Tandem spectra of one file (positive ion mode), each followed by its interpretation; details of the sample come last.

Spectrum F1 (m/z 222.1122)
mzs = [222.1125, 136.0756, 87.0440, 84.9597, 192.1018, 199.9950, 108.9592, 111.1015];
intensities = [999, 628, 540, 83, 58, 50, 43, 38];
Ion C12H16NO3+, likely [M+H]+ of C12H15NO3; structure open. Confidence 0.84. Retention time: 197 s.
Fragment ions: 222.1125 C12H16NO3+ (precursor) | 192.1018 C11H14NO2+ (CH2O lost) | 136.0756 C8H10NO+ (C4H6O2 lost) | 87.0440 C4H7O2+

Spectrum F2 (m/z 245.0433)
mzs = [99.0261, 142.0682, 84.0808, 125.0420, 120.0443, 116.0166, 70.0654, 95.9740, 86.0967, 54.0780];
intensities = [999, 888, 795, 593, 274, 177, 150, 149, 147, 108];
Small ions: 84.0808 C5H10N+, 70.0654 C4H8N+. Commonly read as 84.0808 (lysine or pipecolate immonium), 70.0654 (proline immonium), though other structures fit. No confident formula. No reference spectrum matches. Retention time: 32 s.

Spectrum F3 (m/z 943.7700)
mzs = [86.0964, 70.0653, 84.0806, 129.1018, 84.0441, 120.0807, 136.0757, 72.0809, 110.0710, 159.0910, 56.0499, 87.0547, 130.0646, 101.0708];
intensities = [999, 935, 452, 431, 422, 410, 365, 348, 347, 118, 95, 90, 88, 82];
Small ions: 159.0910 C10H11N2+, 136.0757 C8H10NO+, 130.0646 C9H8N+, 129.1018 C6H13N2O+, 120.0807 C8H10N+, 110.0710 C5H8N3+, 101.0708 C4H9N2O+, 87.0547 C3H7N2O+, 86.0964 C5H12N+, 84.0806 C5H10N+, 84.0441 C4H6NO+, 72.0809 C4H10N+, 70.0653 C4H8N+, 56.0499 C3H6N+. Commonly read as 136.0757 (tyrosine immonium), 120.0807 (phenylalanine immonium), 110.0710 (histidine immonium), though other structures fit. No confident formula. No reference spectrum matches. Retention time: 270 s.

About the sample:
Species: Mus musculus
MS platform: Q Exactive
Preparation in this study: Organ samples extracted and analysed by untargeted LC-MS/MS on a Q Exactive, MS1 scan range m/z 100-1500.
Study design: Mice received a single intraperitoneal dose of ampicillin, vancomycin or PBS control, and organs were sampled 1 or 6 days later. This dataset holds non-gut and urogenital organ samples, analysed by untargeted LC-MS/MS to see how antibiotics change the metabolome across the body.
Sample: sex: female; material: brain
Dataset: ABX 3D Mouse Plates 22-28
Keywords: 3DMouse
Accession: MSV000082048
